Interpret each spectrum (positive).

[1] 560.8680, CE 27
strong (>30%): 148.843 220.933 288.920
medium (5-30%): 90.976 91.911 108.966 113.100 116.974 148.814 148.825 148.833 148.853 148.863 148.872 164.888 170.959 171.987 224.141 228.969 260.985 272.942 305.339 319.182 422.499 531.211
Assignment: Likely inorganic or metal-containing ion. Estimated probability 0.80. Retention 25 s.

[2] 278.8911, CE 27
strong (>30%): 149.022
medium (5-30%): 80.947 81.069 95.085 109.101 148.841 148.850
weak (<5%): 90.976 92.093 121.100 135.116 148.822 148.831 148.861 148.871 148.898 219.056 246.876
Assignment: No formula scored well. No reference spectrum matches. The spectrum may be mixed. Retention 29 s.

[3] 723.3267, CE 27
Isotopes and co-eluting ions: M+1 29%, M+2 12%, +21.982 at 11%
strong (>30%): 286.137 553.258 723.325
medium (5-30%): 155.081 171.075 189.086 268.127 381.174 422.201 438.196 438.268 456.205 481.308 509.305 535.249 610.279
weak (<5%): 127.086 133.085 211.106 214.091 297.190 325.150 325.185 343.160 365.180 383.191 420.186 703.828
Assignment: Best ion formula, uncertain: C31H47N8O12+. Estimated probability 0.61. Retention 33 s.
Possible structures for C31H46N8O12 [M+H]+ (probability): O=C(O)CNC(=O)C1CC(O)CN1C(=O)C1CCCN1C(=O)CNC(=O)C1CC(O)CN1C(=O)C1CCCN1C(=O)CNC(=O)C1CC(O)CN1 (in silico): 0.11; not listed: 0.89
Peaks: 155.081 = C7H11N2O2+; 171.075 = C7H11N2O3+; 189.086 = C7H13N2O4+; 268.127 = C12H18N3O4+; 286.137 = C12H20N3O5+; 723.325 = C31H47N8O12+ (precursor)

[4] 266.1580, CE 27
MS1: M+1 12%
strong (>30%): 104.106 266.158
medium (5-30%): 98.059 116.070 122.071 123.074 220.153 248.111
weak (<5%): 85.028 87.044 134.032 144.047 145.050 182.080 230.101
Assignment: Best ion formula, uncertain: C11H24NO6+. This scan alone may not settle the call. Estimated probability 0.82. Retention 33 s.
Possible structures for C11H24NO6 [M]+ (probability): C[N+](C)(C)CCOC1OC(CO)C(O)C(O)C1O: 0.37; C[N+](C)(C)CCOCC1OC(O)C(O)C(O)C1O: 0.05; not listed: 0.58
Peaks: 87.044 = C4H7O2+; 98.059 = C5H8NO+; 104.106 = C5H14NO+; 116.070 = C5H10NO2+; 220.153 = C10H22NO4+ (CH2O2 lost); 266.158 = C11H24NO6+ (precursor)

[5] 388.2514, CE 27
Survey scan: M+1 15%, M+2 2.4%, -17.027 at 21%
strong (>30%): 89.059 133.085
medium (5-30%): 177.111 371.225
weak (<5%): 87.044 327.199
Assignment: Likely Octaethylene glycol, OCCOCCOCCOCCOCCOCCOCCOCCO (C16H34O9, [M+NH4]+). Likely class: Organooxygen compounds. Estimated probability 0.89. Retention 36 s.
Possible structures for C16H34O9 [M+NH4]+ (probability): Octaethylene glycol, OCCOCCOCCOCCOCCOCCOCCOCCO: 0.89; not listed: 0.11
Peaks: 89.059 = C4H9O2+ from *CCOCCO; 133.085 = C6H13O3+ from *CCOCCOCCO; 177.111 = C8H17O4+ from *CCOCCOCCOCCO; 371.225 = C16H35O9+ (NH3 lost)

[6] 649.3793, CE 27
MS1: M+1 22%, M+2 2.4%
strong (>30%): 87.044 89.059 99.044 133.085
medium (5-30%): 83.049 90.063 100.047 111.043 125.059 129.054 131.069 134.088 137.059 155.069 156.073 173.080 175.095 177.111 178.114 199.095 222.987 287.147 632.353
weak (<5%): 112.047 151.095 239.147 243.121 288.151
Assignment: Ion C28H58NO15+, likely [M+NH4]+ of C28H54O15; structure open. What was isolated is the M+1 isotope of that ion. Estimated probability 0.82. Retention 38 s.

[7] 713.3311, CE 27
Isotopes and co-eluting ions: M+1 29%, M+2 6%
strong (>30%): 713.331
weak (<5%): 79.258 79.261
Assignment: Best ion formula, uncertain: C30H58KO16+. This ion alone may not settle the call. Retention 40 s.

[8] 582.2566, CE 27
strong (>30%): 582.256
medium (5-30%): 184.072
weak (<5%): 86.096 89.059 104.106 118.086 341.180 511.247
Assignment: Fragments with one fitting formula: 118.086 C5H12NO2+, 104.106 C5H14NO+, 89.059 C4H9O2+, 86.096 C5H12N+. No formula scored well. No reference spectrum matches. Retention 41 s.

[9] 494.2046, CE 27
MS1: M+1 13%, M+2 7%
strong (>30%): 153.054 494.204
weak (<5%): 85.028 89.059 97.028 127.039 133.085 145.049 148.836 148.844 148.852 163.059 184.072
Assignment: Fragments with one fitting formula: 127.039 C6H7O3+, 85.028 C4H5O2+. No formula scored well. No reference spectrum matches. Retention 42 s.

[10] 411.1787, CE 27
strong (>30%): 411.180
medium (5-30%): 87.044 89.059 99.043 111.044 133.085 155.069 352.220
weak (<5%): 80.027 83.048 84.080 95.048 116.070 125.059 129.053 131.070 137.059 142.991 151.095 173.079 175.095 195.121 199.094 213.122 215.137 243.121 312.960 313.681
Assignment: Fragments with one fitting formula: 116.070 C5H10NO2+, 89.059 C4H9O2+, 87.044 C4H7O2+, 84.080 C5H10N+. Possible markers: 89.059 (polyethylene glycol unit). No formula scored well. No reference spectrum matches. The spectrum may be mixed. Retention 44 s.

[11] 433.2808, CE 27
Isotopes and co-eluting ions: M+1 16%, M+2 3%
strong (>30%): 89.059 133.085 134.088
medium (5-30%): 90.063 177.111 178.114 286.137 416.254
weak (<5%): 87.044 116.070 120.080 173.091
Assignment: Tentatively Nonaethylene glycol, OCCOCCOCCOCCOCCOCCOCCOCCOCCO (C18H38O10, [M+NH4]+). What was isolated is the M+1 isotope of that ion. Estimated probability 0.61. Retention 44 s.

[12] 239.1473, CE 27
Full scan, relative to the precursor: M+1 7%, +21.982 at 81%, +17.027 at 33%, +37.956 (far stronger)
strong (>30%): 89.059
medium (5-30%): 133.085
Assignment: Likely pentaethylene glycol, OCCOCCOCCOCCOCCO (C10H22O6, [M+H]+). Likely class: Organooxygen compounds. Estimated probability 0.89. Retention 46 s.
Possible structures for C10H22O6 [M+H]+ (probability): pentaethylene glycol, OCCOCCOCCOCCOCCO: 0.89; not listed: 0.11
Peaks: 89.059 = C4H9O2+ from *CCOCCO; 133.085 = C6H13O3+ from *CCOCCOCCO

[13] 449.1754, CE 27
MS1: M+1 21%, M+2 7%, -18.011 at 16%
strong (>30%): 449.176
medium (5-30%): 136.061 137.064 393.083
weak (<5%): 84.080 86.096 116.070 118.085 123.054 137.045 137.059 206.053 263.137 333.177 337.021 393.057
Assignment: Best ion formula, uncertain: C18H34KO10+. This ion alone may not settle the call. Retention 47 s.

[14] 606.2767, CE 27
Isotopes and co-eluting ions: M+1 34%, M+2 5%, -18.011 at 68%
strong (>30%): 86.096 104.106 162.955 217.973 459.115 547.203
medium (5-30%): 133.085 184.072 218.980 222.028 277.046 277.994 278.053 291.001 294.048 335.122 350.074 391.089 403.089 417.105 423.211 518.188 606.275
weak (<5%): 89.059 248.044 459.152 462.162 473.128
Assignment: Neutral losses: C3H9N to 547.203. Fragments with one fitting formula: 104.106 C5H14NO+, 86.096 C5H12N+. Possible markers: 104.106 (choline). No formula scored well. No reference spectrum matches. Retention 49 s.

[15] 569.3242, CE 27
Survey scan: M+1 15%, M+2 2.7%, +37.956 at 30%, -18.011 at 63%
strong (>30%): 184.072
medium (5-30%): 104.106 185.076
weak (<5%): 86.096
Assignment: Tentatively the lipid PC 18:1;O2 (C26H50NO10P, [M+H]+). What was isolated is the M+1 isotope of that ion. Estimated probability 0.75. Retention 50 s.

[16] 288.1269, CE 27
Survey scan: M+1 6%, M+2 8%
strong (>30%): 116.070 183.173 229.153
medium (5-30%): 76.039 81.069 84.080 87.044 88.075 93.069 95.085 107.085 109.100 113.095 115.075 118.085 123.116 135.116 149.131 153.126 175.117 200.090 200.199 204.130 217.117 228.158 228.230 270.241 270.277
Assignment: Fragments with one fitting formula: 149.131 C11H17+, 135.116 C10H15+, 123.116 C9H15+, 118.085 C5H12NO2+, 116.070 C5H10NO2+, 109.100 C8H13+, 107.085 C8H11+, 95.085 C7H11+, 93.069 C7H9+, 88.075 C4H10NO+, 87.044 C4H7O2+, 84.080 C5H10N+, 81.069 C6H9+, 76.039 C2H6NO2+. No formula scored well. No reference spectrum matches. Retention 51 s.

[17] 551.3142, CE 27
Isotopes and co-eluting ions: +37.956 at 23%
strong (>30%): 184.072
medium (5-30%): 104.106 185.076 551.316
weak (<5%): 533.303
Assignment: Best ion formula, uncertain: C26H49NO9P+. Likely class: Glycerophospholipids. What was isolated is the M+1 isotope of that ion. Estimated probability 0.80. Retention 51 s.

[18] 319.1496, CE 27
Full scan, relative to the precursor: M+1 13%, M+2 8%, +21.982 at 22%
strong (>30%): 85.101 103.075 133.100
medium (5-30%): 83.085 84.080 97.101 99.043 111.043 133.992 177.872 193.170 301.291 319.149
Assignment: Ranked ion formulas (unconfirmed): C13H23N2O7+ 0.77. The first would be C13H22N2O7 as [M+H]+. Assuming C13H23N2O7+: assigned ions: 133.100 C10H13+, 111.043 C6H7O2+, 103.075 C5H11O2+, 99.043 C5H7O2+, 97.101 C7H13+, 85.101 C6H13+, 84.080 C5H10N+, 83.085 C6H11+. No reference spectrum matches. Retention 51 s.

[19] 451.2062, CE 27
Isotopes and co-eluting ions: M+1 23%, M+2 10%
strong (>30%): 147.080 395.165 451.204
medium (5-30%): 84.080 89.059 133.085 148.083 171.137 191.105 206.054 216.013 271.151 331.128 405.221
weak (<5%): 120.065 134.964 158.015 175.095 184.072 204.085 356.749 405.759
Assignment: Fragments with one fitting formula: 120.065 C4H10NO3+, 89.059 C4H9O2+, 84.080 C5H10N+. Possible markers: 89.059 (polyethylene glycol unit). No formula scored well. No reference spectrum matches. Retention 53 s.

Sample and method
Organism or sample type: Helicoverpa armigera
Instrument: Thermo Fusion Tribrid Orbitrap
Time: late response (48 h)
Treatment: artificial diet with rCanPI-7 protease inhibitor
Method: positive mode
Material: whole larvae
Medium: artificial diet
This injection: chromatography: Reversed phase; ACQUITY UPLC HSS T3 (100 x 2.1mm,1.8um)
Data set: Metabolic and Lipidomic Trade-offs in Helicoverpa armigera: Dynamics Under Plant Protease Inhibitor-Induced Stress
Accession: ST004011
